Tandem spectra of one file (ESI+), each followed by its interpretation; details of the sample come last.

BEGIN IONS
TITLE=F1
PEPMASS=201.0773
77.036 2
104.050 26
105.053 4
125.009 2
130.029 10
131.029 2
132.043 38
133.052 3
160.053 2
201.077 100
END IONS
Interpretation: Tentative formulas, best first: C10H9N4O+ (score 0.85, explains 68%). Top candidate: [M+H]+ of C10H8N4O. If C10H9N4O+: fragments: 132.043 C8H6NO+, 104.050 C7H6N+. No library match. tR 2.8 min.

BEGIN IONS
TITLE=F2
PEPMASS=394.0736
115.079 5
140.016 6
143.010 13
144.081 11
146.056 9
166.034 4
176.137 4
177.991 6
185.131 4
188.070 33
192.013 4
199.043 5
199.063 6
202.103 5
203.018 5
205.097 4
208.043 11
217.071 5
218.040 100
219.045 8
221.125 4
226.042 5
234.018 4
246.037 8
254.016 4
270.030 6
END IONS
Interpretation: Losses from the precursor: C6H8O6 to 218.040. Low-mass fragments fit 144.081 C10H10N+. No formula scored well. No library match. tR 0.8 min.

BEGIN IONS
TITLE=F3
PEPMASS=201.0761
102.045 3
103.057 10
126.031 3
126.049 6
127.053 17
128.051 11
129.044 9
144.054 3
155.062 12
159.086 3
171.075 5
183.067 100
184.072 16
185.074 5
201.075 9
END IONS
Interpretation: Tentative formulas, best first: C10H9N4O+ (score 0.19, explains 38%). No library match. tR 2.3 min.

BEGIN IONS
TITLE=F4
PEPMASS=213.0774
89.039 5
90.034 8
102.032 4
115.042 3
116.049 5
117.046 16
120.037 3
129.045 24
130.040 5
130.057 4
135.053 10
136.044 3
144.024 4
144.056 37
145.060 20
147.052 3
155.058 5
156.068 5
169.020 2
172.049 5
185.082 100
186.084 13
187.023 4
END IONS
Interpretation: Ion C11H9N4O+, likely [M+H]+ of C11H8N4O; structure open. tR 2.8 min.
Candidates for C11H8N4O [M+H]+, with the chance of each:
3-methyl-[1,2,4]triazino[3,4-a]phthalazin-4-one, Cc1nnc2c3ccccc3cnn2c1=O (0.21)
3-methyl-[1,2,4]triazino[4,3-c]quinazolin-4-one, Cc1nnc2c3ccccc3ncn2c1=O (0.04)
none of these (0.75)
Assigned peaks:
185.082 C10H9N4+ (loss of CO)
144.056 C8H6N3+ (loss of C3H3NO)
130.040 C7H4N3+ (loss of C4H5NO)
129.045 C8H5N2+ (loss of C3H4N2O)
116.049 C8H6N+ (loss of C3H3N3O)
90.034 C6H4N+
89.039 C7H5+

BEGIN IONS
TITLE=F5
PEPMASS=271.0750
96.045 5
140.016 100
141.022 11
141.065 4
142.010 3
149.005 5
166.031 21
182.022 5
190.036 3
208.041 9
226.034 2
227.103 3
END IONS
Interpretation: Likely 3-(Cystein-S-yl)paracetamol, CC(=O)Nc1ccc(O)c(SCC(N)C(=O)O)c1 (C11H14N2O4S, [M+H]+). tR 0.5 min.
Candidates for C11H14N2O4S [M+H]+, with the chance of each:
3-(Cystein-S-yl)paracetamol, CC(=O)Nc1ccc(O)c(SCC(N)C(=O)O)c1 (0.75)
none of these (0.25)
Assigned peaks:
166.031 C8H8NOS+
149.005 C8H5OS+
140.016 C6H6NOS+
96.045 C5H6NO+

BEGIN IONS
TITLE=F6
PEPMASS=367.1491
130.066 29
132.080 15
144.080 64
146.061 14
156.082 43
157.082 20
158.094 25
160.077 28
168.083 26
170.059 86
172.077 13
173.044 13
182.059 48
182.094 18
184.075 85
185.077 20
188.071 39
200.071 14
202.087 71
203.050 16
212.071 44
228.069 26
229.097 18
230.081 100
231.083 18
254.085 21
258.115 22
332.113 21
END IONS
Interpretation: Losses from the precursor: H2O + NH3 to 332.113. Low-mass fragments fit 156.082 C11H10N+, 144.080 C10H10N+, 130.066 C9H8N+. No formula scored well. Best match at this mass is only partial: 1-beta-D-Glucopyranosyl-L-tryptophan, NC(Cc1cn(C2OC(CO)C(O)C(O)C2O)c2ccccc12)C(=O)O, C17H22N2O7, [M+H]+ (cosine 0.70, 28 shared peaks). tR 0.4 min.

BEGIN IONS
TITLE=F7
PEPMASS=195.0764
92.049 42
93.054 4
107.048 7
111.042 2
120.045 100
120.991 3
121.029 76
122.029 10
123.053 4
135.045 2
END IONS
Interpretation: Likely 4-Aminohippuric acid, Nc1ccc(C(=O)NCC(=O)O)cc1 (C9H10N2O3, [M+H]+). Class: Benzene and substituted derivatives. tR 0.7 min.
Candidates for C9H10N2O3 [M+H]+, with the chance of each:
4-Aminohippuric acid, Nc1ccc(C(=O)NCC(=O)O)cc1 (0.80)
none of these (0.20)
Assigned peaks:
121.029 C7H5O2+ (loss of C2H6N2O)
120.045 C7H6NO+ (loss of C2H5NO2)
107.048 C7H7O+ (loss of C2H4N2O2)
92.049 C6H6N+

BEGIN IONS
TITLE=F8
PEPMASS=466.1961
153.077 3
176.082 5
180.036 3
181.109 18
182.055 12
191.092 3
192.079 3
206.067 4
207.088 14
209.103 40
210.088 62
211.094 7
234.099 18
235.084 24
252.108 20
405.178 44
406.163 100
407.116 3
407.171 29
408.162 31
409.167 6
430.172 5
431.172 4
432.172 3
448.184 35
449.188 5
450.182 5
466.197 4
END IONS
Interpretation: Losses from the precursor: H2O to 448.184. Tentative formulas, best first: C22H29FN3O7+ (score 0.10, explains 91%). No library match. tR 2.9 min.

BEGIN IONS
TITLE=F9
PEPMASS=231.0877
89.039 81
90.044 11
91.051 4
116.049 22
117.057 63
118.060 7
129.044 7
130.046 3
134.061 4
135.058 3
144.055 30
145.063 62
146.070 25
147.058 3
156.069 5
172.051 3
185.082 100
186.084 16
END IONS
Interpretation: Tentatively Hydralazine pyruvate hydrazone, CC(=NNc1nncc2ccccc12)C(=O)O or a related isomer (C11H10N4O2, [M+H]+). Class: Diazines. tR 3.0 min.
Candidates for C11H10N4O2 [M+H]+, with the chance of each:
Hydralazine pyruvate hydrazone, CC(=NNc1nncc2ccccc12)C(=O)O (0.39)
none of these (0.61)
Assigned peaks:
185.082 C10H9N4+ (loss of CH2O2)
146.070 C8H8N3+ (loss of C3H3NO2)
145.063 C8H7N3+•
144.055 C8H6N3+ (loss of C3H5NO2)
134.061 C8H8NO+ (loss of C3H3N3O)
129.044 C8H5N2+
117.057 C8H7N+•
116.049 C8H6N+
89.039 C7H5+

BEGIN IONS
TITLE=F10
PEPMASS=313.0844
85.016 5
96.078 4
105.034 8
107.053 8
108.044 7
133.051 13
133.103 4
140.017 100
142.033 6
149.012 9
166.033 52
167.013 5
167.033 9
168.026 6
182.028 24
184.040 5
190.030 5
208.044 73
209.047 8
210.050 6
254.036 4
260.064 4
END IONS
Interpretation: Likely Acetaminophen mercapturate, CC(=O)Nc1ccc(O)c(SCC(NC(C)=O)C(=O)O)c1 (C13H16N2O5S, [M+H]+). Class: Carboxylic acids and derivatives. tR 1.5 min.
Candidates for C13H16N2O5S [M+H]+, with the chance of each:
Acetaminophen mercapturate, CC(=O)Nc1ccc(O)c(SCC(NC(C)=O)C(=O)O)c1 (0.77)
none of these (0.23)
Assigned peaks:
208.044 C10H10NO2S+
184.040 C11H6NO2+
182.028 C8H8NO2S+
166.033 C8H8NOS+
142.033 C6H8NOS+
140.017 C6H6NOS+
133.051 C5H9O4+
108.044 C6H6NO+
107.053 C4H11OS+
105.034 C7H5O+

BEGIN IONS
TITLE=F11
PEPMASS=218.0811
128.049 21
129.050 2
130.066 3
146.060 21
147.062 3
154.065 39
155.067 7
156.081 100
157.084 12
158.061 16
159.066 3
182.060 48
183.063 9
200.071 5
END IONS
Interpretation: Tentatively 3-hydroxy-3-quinolin-2-ylpropanoic acid, O=C(O)CC(O)c1ccc2ccccc2n1 (C12H11NO3, [M+H]+). tR 1.1 min.
Candidates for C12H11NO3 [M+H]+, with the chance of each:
3-hydroxy-3-quinolin-2-ylpropanoic acid, O=C(O)CC(O)c1ccc2ccccc2n1 (0.68)
none of these (0.32)
Assigned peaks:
200.071 C12H10NO2+ (loss of H2O)
182.060 C12H8NO+ (loss of 2 H2O)
158.061 C10H8NO+ (loss of C2H4O2)
156.081 C11H10N+ (loss of CH2O3)
154.065 C11H8N+ (loss of CH2O2 + H2O)
146.060 C9H8NO+ (loss of C3H4O2)
128.049 C9H6N+ (loss of C3H6O3)

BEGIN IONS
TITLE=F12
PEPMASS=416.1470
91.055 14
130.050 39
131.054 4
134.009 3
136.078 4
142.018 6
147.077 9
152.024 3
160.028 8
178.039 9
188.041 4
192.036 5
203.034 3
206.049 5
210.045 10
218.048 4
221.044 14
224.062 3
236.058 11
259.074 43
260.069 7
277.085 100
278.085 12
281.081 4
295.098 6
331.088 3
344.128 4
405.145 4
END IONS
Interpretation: Low-mass fragments fit 130.050 C5H8NO3+, 91.055 C7H7+. No formula scored well. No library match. tR 1.6 min.

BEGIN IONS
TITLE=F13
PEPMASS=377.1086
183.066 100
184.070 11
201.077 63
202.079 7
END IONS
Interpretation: Ion C16H17N4O7+, likely [M+H]+ of C16H16N4O7; structure open. tR 2.0 min.
Candidates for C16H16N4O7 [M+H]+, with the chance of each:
O=C(O)C1OC(OCc2nnc3c4ccccc4cnn23)C(O)C(O)C1O (in silico) (0.21)
none of these (0.79)
Assigned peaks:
201.077 C10H9N4O+

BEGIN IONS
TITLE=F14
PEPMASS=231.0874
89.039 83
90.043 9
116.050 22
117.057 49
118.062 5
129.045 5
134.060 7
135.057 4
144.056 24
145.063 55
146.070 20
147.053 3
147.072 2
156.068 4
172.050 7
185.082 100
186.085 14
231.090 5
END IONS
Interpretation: Tentatively Hydralazine pyruvate hydrazone, CC(=NNc1nncc2ccccc12)C(=O)O or a related isomer (C11H10N4O2, [M+H]+). tR 2.5 min.
Candidates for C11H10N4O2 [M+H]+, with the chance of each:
Hydralazine pyruvate hydrazone, CC(=NNc1nncc2ccccc12)C(=O)O (0.36)
none of these (0.64)
Assigned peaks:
231.090 precursor
185.082 C10H9N4+ (loss of CH2O2)
172.050 C9H6N3O+ (loss of C2H5NO)
145.063 C8H7N3+•
144.056 C8H6N3+ (loss of C3H5NO2)
134.060 C8H8NO+ (loss of C3H3N3O)
129.045 C8H5N2+
117.057 C8H7N+•
116.050 C8H6N+
89.039 C7H5+

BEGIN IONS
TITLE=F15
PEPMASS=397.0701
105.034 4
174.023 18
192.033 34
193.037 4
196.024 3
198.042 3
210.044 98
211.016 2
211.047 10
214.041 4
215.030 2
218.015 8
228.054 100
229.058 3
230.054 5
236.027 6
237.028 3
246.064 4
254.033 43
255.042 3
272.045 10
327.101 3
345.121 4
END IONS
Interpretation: Tentative formulas, best first: C16H17N2O8S+ (score 0.36, explains 95%). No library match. tR 1.3 min.

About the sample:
Sample origin: Homo sapiens
Acquired on: maXis
This injection: material: plasma
Title: S aureus infection biomarkers
